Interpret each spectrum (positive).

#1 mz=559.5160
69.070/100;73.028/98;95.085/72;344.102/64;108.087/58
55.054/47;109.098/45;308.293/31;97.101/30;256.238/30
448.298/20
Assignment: Tentatively N-[2-(hexadecanoylamino)ethyl]hexadecanamide, CCCCCCCCCCCCCCCC(=O)NCCNC(=O)CCCCCCCCCCCCCCC or a related isomer (C34H68N2O2, [M+Na]+). This ion alone may not settle the call. (p = 0.54). tR 768 s.
Peak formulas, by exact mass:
  97.101 = C7H13+
  95.085 = C7H11+
  73.028 = C3H5O2+
  69.070 = C5H9+
  55.054 = C4H7+

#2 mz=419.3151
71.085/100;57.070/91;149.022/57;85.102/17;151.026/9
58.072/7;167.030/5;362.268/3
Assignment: Low-mass fragments fit 85.102 C6H13+, 71.085 C5H11+, 57.070 C4H9+. No formula scored well. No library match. tR 770 s.

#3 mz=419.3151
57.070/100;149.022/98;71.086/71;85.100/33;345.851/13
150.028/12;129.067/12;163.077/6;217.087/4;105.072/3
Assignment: Ion C26H43O4+, likely [M+H]+ of C26H42O4; structure open. A better scan would help confirm this. (p = 0.89). tR 766 s.
Peak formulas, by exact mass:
  85.100 = C6H13+
  71.086 = C5H11+
  57.070 = C4H9+
Possible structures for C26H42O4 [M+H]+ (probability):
  Diisononyl phthalate, CC(C)CCCCCCOC(=O)c1ccccc1C(=O)OCCCCCCC(C)C 0.30
  Octyl decyl phthalate, CCCCCCCCCCOC(=O)c1ccccc1C(=O)OCCCCCCCC 0.04
  Bis(3,5,5-trimethylhexyl) phthalate, CC(CCOC(=O)c1ccccc1C(=O)OCCC(C)CC(C)(C)C)CC(C)(C)C 0.04
  Dinonyl phthalate, CCCCCCCCCOC(=O)c1ccccc1C(=O)OCCCCCCCCC 0.04
  other 0.58

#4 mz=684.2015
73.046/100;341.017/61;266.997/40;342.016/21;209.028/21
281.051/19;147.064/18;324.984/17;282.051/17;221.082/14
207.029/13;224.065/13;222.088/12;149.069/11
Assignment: Reads as siloxane background ion. (p = 0.95). tR 765 s.

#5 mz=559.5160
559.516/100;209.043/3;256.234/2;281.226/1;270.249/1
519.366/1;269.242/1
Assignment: The ion is C34H68N2NaO2+. This ion alone may not settle the call. tR 768 s.

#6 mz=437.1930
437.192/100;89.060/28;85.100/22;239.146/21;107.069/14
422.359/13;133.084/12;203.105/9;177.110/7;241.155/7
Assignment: Tentative composition C24H30NaO6+. A better scan would help confirm this. tR 769 s.

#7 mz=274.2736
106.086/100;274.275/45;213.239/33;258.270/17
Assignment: The ion is C16H36NO2+. (p = 0.97). tR 762 s.
Peak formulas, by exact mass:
  274.275 = C16H36NO2+ (precursor)
  106.086 = C4H12NO2+
Possible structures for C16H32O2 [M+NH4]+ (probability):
  Palmitic acid, CCCCCCCCCCCCCCCC(=O)O 0.26
  Methyl pentadecanoate, CCCCCCCCCCCCCCC(=O)OC 0.04
  other 0.70

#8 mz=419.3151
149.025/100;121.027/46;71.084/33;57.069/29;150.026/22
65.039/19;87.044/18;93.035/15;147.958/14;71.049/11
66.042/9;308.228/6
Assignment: The ion is C26H43O4+. A better scan would help confirm this. tR 770 s.

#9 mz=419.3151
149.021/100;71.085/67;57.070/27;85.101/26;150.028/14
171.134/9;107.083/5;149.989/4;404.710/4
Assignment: The ion is C26H43O4+. A better scan would help confirm this. (p = 0.98). tR 763 s.
Peak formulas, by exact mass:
  85.101 = C6H13+
  71.085 = C5H11+
  57.070 = C4H9+
Possible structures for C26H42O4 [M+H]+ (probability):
  Octyl decyl phthalate, CCCCCCCCCCOC(=O)c1ccccc1C(=O)OCCCCCCCC 0.16
  Diisononyl phthalate, CC(C)CCCCCCOC(=O)c1ccccc1C(=O)OCCCCCCC(C)C 0.11
  Dinonyl phthalate, CCCCCCCCCOC(=O)c1ccccc1C(=O)OCCCCCCCCC 0.10
  2-O-dodecyl 1-O-hexyl benzene-1,2-dicarboxylate, CCCCCCCCCCCCOC(=O)c1ccccc1C(=O)OCCCCCC 0.06
  1-O-heptyl 2-O-undecyl benzene-1,2-dicarboxylate, CCCCCCCCCCCOC(=O)c1ccccc1C(=O)OCCCCCCC 0.06
  other 0.51

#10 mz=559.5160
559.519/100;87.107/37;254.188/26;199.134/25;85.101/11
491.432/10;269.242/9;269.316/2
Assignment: Ion C34H68N2NaO2+, likely [M+Na]+ of C34H68N2O2; structure open. This ion alone may not settle the call. (p = 0.89). tR 769 s.
Peak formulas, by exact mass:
  559.519 = C34H68N2NaO2+ (precursor)
  85.101 = C6H13+

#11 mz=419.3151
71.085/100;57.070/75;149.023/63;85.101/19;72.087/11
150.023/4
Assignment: Ranked ion formulas (unconfirmed): C26H43O4+, score 0.87. The first would be C26H42O4 as [M+H]+. Under C26H43O4+: assigned ions: 149.023 C8H5O3+, 85.101 C6H13+, 71.085 C5H11+, 57.070 C4H9+. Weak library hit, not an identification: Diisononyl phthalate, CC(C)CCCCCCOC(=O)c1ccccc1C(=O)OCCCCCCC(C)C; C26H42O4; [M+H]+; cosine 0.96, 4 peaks. tR 762 s.

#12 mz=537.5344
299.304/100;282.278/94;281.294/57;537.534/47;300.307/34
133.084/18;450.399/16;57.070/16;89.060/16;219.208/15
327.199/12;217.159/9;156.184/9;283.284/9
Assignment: Tentatively N-[2-(hexadecanoylamino)ethyl]hexadecanamide, CCCCCCCCCCCCCCCC(=O)NCCNC(=O)CCCCCCCCCCCCCCC or a related isomer (C34H68N2O2, [M+H]+). Class: Fatty Acyls. (p = 0.63). tR 770 s.
Peak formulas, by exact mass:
  537.534 = C34H69N2O2+ (precursor)
  299.304 = C18H39N2O+
  282.278 = C18H36NO+
  281.294 = C18H37N2+
  219.208 = C11H27N2O2+
  217.159 = C15H21O+
  57.070 = C4H9+
Possible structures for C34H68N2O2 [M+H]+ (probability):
  N-[2-(hexadecanoylamino)ethyl]hexadecanamide, CCCCCCCCCCCCCCCC(=O)NCCNC(=O)CCCCCCCCCCCCCCC 0.63
  other 0.37

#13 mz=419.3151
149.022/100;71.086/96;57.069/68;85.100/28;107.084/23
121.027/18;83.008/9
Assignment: The ion is C26H43O4+. Class: Benzene and substituted derivatives. A better scan would help confirm this. (p = 0.98). tR 766 s.
Peak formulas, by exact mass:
  85.100 = C6H13+
  71.086 = C5H11+
  57.069 = C4H9+
Possible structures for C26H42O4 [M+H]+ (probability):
  Diisononyl phthalate, CC(C)CCCCCCOC(=O)c1ccccc1C(=O)OCCCCCCC(C)C 0.23
  Octyl decyl phthalate, CCCCCCCCCCOC(=O)c1ccccc1C(=O)OCCCCCCCC 0.16
  Dinonyl phthalate, CCCCCCCCCOC(=O)c1ccccc1C(=O)OCCCCCCCCC 0.12
  1-O-heptyl 2-O-undecyl benzene-1,2-dicarboxylate, CCCCCCCCCCCOC(=O)c1ccccc1C(=O)OCCCCCCC 0.07
  other 0.42

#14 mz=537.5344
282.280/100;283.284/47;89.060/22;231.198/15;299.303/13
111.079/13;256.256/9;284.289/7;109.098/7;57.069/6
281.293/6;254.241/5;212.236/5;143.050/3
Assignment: Tentatively N-[2-(hexadecanoylamino)ethyl]hexadecanamide, CCCCCCCCCCCCCCCC(=O)NCCNC(=O)CCCCCCCCCCCCCCC or a related isomer (C34H68N2O2, [M+H]+). A better scan would help confirm this. (p = 0.63). tR 770 s.
Peak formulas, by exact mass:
  282.280 = C18H36NO+
  231.198 = C16H25N+•
Possible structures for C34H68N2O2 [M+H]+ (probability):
  N-[2-(hexadecanoylamino)ethyl]hexadecanamide, CCCCCCCCCCCCCCCC(=O)NCCNC(=O)CCCCCCCCCCCCCCC 0.63
  2-hexyl-N-[2-(2-hexyldecanoylamino)ethyl]decanamide, CCCCCCCCC(CCCCCC)C(=O)NCCNC(=O)C(CCCCCC)CCCCCCCC 0.04
  other 0.33

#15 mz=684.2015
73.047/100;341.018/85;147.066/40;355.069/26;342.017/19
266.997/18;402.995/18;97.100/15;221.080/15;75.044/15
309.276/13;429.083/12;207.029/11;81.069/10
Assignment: Reads as siloxane background ion. (p = 0.95). tR 767 s.

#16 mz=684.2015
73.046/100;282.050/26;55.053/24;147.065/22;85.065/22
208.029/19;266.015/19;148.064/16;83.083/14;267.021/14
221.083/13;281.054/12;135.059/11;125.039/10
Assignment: Reads as siloxane background ion. A better scan would help confirm this. (p = 0.93). tR 767 s.

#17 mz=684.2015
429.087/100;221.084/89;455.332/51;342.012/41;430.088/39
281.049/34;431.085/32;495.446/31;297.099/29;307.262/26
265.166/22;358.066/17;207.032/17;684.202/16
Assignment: Reads as siloxane background ion. A better scan would help confirm this. (p = 0.93). tR 767 s.

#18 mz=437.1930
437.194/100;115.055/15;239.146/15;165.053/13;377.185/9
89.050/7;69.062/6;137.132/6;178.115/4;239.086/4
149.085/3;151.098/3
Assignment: Tentative composition C24H30NaO6+. A better scan would help confirm this. tR 763 s.

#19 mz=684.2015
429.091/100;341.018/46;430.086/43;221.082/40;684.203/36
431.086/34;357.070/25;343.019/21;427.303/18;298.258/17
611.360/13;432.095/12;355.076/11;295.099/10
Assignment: Reads as siloxane background ion. A better scan would help confirm this. (p = 0.93). tR 765 s.

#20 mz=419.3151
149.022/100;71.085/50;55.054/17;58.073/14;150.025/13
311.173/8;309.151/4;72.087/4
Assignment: Tentative composition C26H43O4+. Some main peaks are unassigned, so the spectrum may be mixed. tR 770 s.

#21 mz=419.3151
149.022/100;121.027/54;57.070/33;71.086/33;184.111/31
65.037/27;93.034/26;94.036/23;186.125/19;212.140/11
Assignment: The ion is C26H43O4+. A better scan would help confirm this. tR 763 s.

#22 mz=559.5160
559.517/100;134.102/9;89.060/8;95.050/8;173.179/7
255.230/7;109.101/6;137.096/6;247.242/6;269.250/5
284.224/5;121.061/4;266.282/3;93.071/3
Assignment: Tentative composition C34H68N2NaO2+. This ion alone may not settle the call. tR 764 s.

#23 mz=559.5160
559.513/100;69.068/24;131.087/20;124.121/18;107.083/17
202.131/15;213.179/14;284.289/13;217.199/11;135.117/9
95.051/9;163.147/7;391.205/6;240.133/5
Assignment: The ion is C34H68N2NaO2+. This ion alone may not settle the call. tR 768 s.

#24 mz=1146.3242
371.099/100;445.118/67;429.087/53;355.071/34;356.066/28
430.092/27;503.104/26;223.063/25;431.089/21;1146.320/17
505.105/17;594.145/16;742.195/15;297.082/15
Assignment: Reads as siloxane background ion. A better scan would help confirm this. (p = 0.93). tR 767 s.

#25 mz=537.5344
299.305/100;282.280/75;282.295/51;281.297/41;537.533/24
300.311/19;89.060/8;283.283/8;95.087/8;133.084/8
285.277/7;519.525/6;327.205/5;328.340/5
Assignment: Tentatively N-[2-(hexadecanoylamino)ethyl]hexadecanamide, CCCCCCCCCCCCCCCC(=O)NCCNC(=O)CCCCCCCCCCCCCCC or a related isomer (C34H68N2O2, [M+H]+). Class: Fatty Acyls. A better scan would help confirm this. (p = 0.63). tR 766 s.
Peak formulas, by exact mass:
  537.533 = C34H69N2O2+ (precursor)
  519.525 = C34H67N2O+
  299.305 = C18H39N2O+
  285.277 = C18H37O2+
  282.280 = C18H36NO+
Possible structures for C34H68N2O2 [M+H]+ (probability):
  N-[2-(hexadecanoylamino)ethyl]hexadecanamide, CCCCCCCCCCCCCCCC(=O)NCCNC(=O)CCCCCCCCCCCCCCC 0.63
  other 0.37

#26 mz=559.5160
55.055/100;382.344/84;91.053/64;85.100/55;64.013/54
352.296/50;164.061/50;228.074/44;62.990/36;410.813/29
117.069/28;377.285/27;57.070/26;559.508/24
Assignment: Tentative composition C34H68N2NaO2+. This ion alone may not settle the call. Some main peaks are unassigned, so the spectrum may be mixed. tR 770 s.

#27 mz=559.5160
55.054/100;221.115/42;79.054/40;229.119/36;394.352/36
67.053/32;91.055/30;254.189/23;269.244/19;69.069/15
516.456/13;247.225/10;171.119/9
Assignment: Tentatively N-[2-(hexadecanoylamino)ethyl]hexadecanamide, CCCCCCCCCCCCCCCC(=O)NCCNC(=O)CCCCCCCCCCCCCCC or a related isomer (C34H68N2O2, [M+Na]+). This ion alone may not settle the call. (p = 0.57). tR 765 s.
Peak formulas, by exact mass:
  91.055 = C7H7+
  79.054 = C6H7+
  55.054 = C4H7+

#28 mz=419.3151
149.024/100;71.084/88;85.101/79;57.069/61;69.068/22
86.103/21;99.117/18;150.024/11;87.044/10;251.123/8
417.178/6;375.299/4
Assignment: Low-mass fragments fit 99.117 C7H15+, 87.044 C4H7O2+, 85.101 C6H13+, 57.069 C4H9+. No formula scored well. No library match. tR 765 s.

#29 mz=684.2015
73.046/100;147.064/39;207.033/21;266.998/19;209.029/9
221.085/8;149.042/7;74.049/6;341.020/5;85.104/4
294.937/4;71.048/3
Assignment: Reads as siloxane background ion. (p = 0.95). tR 763 s.

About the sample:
Species: Tunicata
Mass spectrometer: 6545 Q-TOF LC/MS
Preparation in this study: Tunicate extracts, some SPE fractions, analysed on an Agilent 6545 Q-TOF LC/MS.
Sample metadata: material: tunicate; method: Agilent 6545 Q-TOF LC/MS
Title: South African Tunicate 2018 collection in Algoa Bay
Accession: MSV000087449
